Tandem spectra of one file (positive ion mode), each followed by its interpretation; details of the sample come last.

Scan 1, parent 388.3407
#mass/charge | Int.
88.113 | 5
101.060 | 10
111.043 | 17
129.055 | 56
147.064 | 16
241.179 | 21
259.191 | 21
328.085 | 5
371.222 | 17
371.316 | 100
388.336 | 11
Likely Di(2-ethylhexyl) adipate, CCCCC(CC)COC(=O)CCCCC(=O)OCC(CC)CCCC (C22H42O4, [M+NH4]+). Likely class: Fatty Acyls. (p = 0.84). It comes off at 4.2 min.
Peaks: m/z 101.060 C5H9O2+; m/z 111.043 C6H7O2+; m/z 129.055 C6H9O3+; m/z 259.191 C14H27O4+ from *OC(=O)CCCCC(=O)OCC(CC)CCCC; m/z 371.316 C22H43O4+ loss of NH3
Candidates for C22H42O4 [M+NH4]+, with the chance of each: Di(2-ethylhexyl) adipate, CCCCC(CC)COC(=O)CCCCC(=O)OCC(CC)CCCC, p=84%; Dioctyl adipate, CCCCCCCCOC(=O)CCCCC(=O)OCCCCCCCC, p=7%; none of these, p=9%

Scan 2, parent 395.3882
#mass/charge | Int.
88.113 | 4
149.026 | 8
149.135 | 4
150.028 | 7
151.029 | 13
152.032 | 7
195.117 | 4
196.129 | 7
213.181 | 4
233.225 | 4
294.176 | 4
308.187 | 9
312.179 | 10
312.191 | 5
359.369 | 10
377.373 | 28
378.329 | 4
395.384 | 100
Precursor loses 2 H2O to 359.369. No formula scored well. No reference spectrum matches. It comes off at 3.7 min.

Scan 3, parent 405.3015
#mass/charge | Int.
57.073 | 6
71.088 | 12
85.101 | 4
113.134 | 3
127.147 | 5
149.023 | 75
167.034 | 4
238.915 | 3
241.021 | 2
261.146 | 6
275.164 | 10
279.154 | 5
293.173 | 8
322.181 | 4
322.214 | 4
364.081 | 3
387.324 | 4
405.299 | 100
Likely formula C25H40O4 ([M+H]+, ion C25H41O4+). This scan alone may not settle the call. (p = 0.87). It comes off at 4.4 min.
Peaks: m/z 85.101 C6H13+; m/z 149.023 C8H5O3+; m/z 167.034 C8H7O4+; m/z 275.164 C17H23O3+; m/z 405.299 precursor
Candidates for C25H40O4 [M+H]+, with the chance of each: CC(C)CCCCCCOC(=O)c1ccccc1C(=O)OCCCCCC(C)C, p=11%; 2-O-nonyl 1-O-octyl benzene-1,2-dicarboxylate, CCCCCCCCCOC(=O)c1ccccc1C(=O)OCCCCCCCC, p=4%; 2-O-nonan-2-yl 1-O-octyl benzene-1,2-dicarboxylate, CCCCCCCCOC(=O)c1ccccc1C(=O)OC(C)CCCCCCC, p=3%; 2-O-(6-methylheptyl) 1-O-nonyl benzene-1,2-dicarboxylate, CCCCCCCCCOC(=O)c1ccccc1C(=O)OCCCCCC(C)C, p=3%; none of these, p=79%

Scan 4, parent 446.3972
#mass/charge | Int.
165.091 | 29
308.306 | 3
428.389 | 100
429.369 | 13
Precursor loses H2O to 428.389. Tentative formulas, best first: C29H52NO2+, score 0.93. The first would be C29H51NO2 as [M+H]+. If C29H52NO2+: main product ions: 428.389 C29H50NO+, 165.091 C10H13O2+. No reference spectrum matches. It comes off at 5.0 min.

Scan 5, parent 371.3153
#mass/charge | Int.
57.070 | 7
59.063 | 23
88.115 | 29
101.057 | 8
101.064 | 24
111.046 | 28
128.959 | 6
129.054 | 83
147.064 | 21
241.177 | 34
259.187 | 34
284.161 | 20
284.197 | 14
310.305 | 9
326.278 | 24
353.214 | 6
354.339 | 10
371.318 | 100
Ion formula C22H43O4+; adduct and structure open. This scan alone may not settle the call. It comes off at 4.2 min.

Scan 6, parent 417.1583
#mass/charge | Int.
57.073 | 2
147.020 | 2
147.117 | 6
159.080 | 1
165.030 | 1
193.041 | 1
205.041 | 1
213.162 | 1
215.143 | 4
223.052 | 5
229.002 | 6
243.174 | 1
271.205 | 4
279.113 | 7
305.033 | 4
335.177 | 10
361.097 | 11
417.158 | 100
Tentatively CC(C)(C)c1ccc(OP2OCC3(COP(O)OC3)CO2)c(C(C)(C)C)c1 (C19H30O6P2, [M+H]+). Likely class: Benzene and substituted derivatives. (p = 0.60). It comes off at 4.5 min.
Peaks: m/z 147.020 C5H8O3P+; m/z 147.117 C11H15+; m/z 159.080 C11H11O+; m/z 215.143 C15H19O+; m/z 223.052 C11H12O3P+; m/z 229.002 C5H11O6P2+; m/z 243.174 C17H23O+; m/z 305.033 C11H15O6P2+; m/z 335.177 C19H28O3P+ loss of H3O3P; m/z 361.097 C15H23O6P2+ loss of C4H8; m/z 417.158 precursor
Candidates for C19H30O6P2 [M+H]+, with the chance of each: CC(C)(C)c1ccc(OP2OCC3(COP(O)OC3)CO2)c(C(C)(C)C)c1, p=60%; none of these, p=40%

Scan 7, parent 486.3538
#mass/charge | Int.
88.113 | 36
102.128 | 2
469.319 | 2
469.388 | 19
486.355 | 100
Tentative composition C28H49NNaO4+. Another ion of the same compound would help confirm this. (p = 0.78). It comes off at 3.7 min.
Peaks: m/z 88.113 C5H14N+; m/z 102.128 C6H16N+; m/z 486.355 precursor

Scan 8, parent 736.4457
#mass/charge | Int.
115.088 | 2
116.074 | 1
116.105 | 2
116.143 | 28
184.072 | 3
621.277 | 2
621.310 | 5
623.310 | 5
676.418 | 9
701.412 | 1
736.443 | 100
Fragments with one fitting formula: 116.143 C7H18N+, 115.088 C5H11N2O+. No formula scored well. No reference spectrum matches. It comes off at 4.7 min.

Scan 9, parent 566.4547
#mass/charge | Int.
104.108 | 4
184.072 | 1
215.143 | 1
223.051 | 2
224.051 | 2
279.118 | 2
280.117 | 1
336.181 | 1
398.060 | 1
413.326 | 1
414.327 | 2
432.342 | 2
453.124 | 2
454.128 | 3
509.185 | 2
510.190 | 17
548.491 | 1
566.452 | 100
Tentative composition C30H65NO6P+. It comes off at 4.6 min.

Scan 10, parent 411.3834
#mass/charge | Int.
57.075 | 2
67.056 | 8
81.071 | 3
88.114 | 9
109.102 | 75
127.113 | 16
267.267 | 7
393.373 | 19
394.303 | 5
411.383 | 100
Tentative composition C26H51O3+. This scan alone may not settle the call. (p = 0.73). It comes off at 4.5 min.
Peaks: m/z 109.102 C8H13+; m/z 127.113 C8H15O+; m/z 393.373 C26H49O2+ loss of H2O; m/z 411.383 precursor

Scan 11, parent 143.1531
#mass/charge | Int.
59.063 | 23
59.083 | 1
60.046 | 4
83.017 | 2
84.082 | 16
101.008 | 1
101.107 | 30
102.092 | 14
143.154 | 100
Likely formula C8H18N2 ([M+H]+, ion C8H19N2+). Likely class: Organonitrogen compounds. (p = 0.87). It comes off at 5.0 min.
Peaks: m/z 84.082 C5H10N+ loss of C3H9N; m/z 101.107 C5H13N2+ loss of C3H6; m/z 143.154 precursor
Candidates for C8H18N2 [M+H]+, with the chance of each: N,N'-di(propan-2-yl)ethene-1,2-diamine, CC(C)NC=CNC(C)C, p=6%; N,N'-di(propan-2-yl)ethanimidamide, CC(=NC(C)C)NC(C)C, p=6%; none of these, p=88%

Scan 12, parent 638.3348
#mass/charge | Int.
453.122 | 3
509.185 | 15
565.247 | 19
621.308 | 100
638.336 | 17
Tentative composition C33H54NO7P2+. (p = 0.59). It comes off at 4.9 min.
Peaks: m/z 509.185 C25H35O7P2+; m/z 565.247 C29H43O7P2+ loss of C4H11N; m/z 621.308 C33H51O7P2+ loss of NH3; m/z 638.336 precursor
Candidates for C33H50O7P2 [M+NH4]+, with the chance of each: CC(C)(C)c1ccc(OP2OCC3(CO2)COP(=O)(Oc2ccc(C(C)(C)C)cc2C(C)(C)C)OC3)c(C(C)(C)C)c1, p=39%; none of these, p=61%

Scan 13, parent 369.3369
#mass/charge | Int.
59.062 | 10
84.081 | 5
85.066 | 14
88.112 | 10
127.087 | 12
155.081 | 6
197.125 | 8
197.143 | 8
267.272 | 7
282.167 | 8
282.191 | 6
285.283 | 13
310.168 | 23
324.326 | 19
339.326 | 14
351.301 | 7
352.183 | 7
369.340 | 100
Precursor loses CH2O to 339.326. Fragments with one fitting formula: 88.112 C5H14N+, 85.066 C5H9O+, 84.081 C5H10N+. No formula scored well. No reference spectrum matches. It comes off at 4.0 min.

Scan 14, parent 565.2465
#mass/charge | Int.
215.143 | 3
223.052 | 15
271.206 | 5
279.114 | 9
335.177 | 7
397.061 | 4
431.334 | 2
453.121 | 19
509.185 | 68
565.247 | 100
Tentative composition C29H43O7P2+. (p = 0.58). It comes off at 4.7 min.
Peaks: m/z 223.052 C11H12O3P+; m/z 271.206 C19H27O+; m/z 279.114 C15H20O3P+; m/z 335.177 C19H28O3P+; m/z 397.061 C17H19O7P2+; m/z 453.121 C21H27O7P2+; m/z 509.185 C25H35O7P2+ loss of C4H8; m/z 565.247 precursor

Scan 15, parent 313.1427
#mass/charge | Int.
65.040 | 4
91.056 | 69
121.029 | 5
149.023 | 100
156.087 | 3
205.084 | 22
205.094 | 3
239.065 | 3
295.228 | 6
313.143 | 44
Likely Benzyl butyl phthalate, CCCCOC(=O)c1ccccc1C(=O)OCc1ccccc1 or a close isomer (C19H20O4, [M+H]+). Likely class: Benzene and substituted derivatives. This scan alone may not settle the call. (p = 0.80). It comes off at 5.0 min.
Peaks: m/z 121.029 C7H5O2+; m/z 149.023 C8H5O3+; m/z 313.143 precursor
Candidates for C19H20O4 [M+H]+, with the chance of each: Benzyl butyl phthalate, CCCCOC(=O)c1ccccc1C(=O)OCc1ccccc1, p=80%; none of these, p=20%

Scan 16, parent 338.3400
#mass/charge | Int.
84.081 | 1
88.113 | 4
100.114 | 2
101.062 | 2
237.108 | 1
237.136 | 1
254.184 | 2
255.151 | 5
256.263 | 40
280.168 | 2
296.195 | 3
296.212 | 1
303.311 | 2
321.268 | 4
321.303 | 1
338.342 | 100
Tentative composition C22H44NO+. This scan alone may not settle the call. (p = 0.78). It comes off at 4.1 min.
Peaks: m/z 88.113 C5H14N+; m/z 256.263 C16H34NO+ loss of C6H10; m/z 338.342 precursor
Candidates for C22H43NO [M+H]+, with the chance of each: N-cyclohexylhexadecanamide, CCCCCCCCCCCCCCCC(=O)NC1CCCCC1, p=15%; none of these, p=85%

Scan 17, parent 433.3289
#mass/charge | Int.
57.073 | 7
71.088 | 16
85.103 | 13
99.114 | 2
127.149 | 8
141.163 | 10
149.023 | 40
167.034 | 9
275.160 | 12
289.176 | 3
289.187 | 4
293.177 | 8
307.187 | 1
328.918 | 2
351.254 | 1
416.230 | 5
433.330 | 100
Ion formula C27H45O4+; adduct and structure open. This scan alone may not settle the call. It comes off at 5.0 min.

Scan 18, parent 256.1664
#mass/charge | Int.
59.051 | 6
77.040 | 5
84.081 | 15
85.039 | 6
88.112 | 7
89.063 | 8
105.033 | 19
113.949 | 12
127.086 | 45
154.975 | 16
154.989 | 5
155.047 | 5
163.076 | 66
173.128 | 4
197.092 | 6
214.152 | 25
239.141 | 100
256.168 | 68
Precursor loses NH3 to 239.141. Fragments with one fitting formula: 88.112 C5H14N+, 85.039 C3H5N2O+, 84.081 C5H10N+. No formula scored well. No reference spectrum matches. It comes off at 5.0 min.

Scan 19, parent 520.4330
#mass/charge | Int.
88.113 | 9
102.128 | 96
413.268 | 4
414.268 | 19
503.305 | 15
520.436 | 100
Fragments with one fitting formula: 102.128 C6H16N+, 88.113 C5H14N+. Tentative formulas, best first: C32H58NO4+, score 0.13. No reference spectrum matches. It comes off at 4.8 min.

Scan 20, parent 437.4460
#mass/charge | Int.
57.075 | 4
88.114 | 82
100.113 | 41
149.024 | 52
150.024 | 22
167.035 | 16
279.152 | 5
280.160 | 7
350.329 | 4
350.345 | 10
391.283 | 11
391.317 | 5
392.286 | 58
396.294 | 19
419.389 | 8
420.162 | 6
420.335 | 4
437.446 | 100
Tentative composition C28H57N2O+. This scan alone may not settle the call. It comes off at 4.5 min.

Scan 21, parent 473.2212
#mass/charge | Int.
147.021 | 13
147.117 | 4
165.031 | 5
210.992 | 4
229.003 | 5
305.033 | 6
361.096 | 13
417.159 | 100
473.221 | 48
Precursor loses C4H8 to 417.159. Tentative formulas, best first: C23H39O6P2+, score 0.29. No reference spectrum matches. It comes off at 4.5 min.

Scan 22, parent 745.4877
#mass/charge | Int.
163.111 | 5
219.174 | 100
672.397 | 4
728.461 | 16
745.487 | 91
Tentatively CC(C)(C)c1cc(Cn2c(=O)n(Cc3cc(C(C)(C)C)c(O)c(C(C)(C)C)c3)c(=O)n(Cc3cc(C(C)(C)C)c(O)c(C(C)(C)C)c3)c2=O)ccc1O (C44H61N3O6, [M+NH4]+). (p = 0.67). It comes off at 4.2 min.
Peaks: m/z 163.111 C11H15O+; m/z 219.174 C15H23O+; m/z 728.461 C44H62N3O6+ loss of NH3; m/z 745.487 precursor
Candidates for C44H61N3O6 [M+NH4]+, with the chance of each: CC(C)(C)c1cc(Cn2c(=O)n(Cc3cc(C(C)(C)C)c(O)c(C(C)(C)C)c3)c(=O)n(Cc3cc(C(C)(C)C)c(O)c(C(C)(C)C)c3)c2=O)ccc1O, p=67%; none of these, p=33%

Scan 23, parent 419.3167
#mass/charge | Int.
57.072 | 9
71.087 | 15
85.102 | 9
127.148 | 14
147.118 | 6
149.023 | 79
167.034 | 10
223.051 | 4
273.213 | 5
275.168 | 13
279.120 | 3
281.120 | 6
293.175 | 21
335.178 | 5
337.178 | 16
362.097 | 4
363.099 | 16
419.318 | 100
Likely formula C26H42O4 ([M+H]+, ion C26H43O4+). Likely class: Benzene and substituted derivatives. (p = 0.80). It comes off at 4.6 min.
Peaks: m/z 127.148 C9H19+; m/z 147.118 C11H15+; m/z 149.023 C8H5O3+; m/z 167.034 C8H7O4+; m/z 293.175 C17H25O4+; m/z 419.318 precursor
Candidates for C26H42O4 [M+H]+, with the chance of each: bis(4,5-dimethylheptyl) benzene-1,2-dicarboxylate, CCC(C)C(C)CCCOC(=O)c1ccccc1C(=O)OCCCC(C)C(C)CC, p=4%; Diisononyl phthalate, CC(C)CCCCCCOC(=O)c1ccccc1C(=O)OCCCCCCC(C)C, p=3%; bis(3,4,5-trimethylhexyl) benzene-1,2-dicarboxylate, CC(C)C(C)C(C)CCOC(=O)c1ccccc1C(=O)OCCC(C)C(C)C(C)C, p=3%; none of these, p=90%

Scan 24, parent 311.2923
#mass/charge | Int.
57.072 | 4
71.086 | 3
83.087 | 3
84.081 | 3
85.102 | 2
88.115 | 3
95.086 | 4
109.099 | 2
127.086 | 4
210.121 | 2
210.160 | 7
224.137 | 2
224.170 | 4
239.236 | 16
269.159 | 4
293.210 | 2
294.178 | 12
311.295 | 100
Fragments with one fitting formula: 95.086 C7H11+, 85.102 C6H13+, 84.081 C5H10N+, 71.086 C5H11+. No formula scored well. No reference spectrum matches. It comes off at 3.9 min.

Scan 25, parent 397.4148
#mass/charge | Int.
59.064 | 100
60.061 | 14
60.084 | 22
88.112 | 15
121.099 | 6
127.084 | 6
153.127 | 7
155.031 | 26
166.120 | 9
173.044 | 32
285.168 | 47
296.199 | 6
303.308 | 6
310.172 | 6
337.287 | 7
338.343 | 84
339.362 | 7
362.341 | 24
Likely formula C25H53N2O ([M]+, ion C25H53N2O+). It comes off at 4.5 min.

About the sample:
Source: Homo sapiens
Treatment: peak exercise
Clinical group: scleroderma, low risk of PAH
Method: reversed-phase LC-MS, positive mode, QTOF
Material: plasma
Dataset: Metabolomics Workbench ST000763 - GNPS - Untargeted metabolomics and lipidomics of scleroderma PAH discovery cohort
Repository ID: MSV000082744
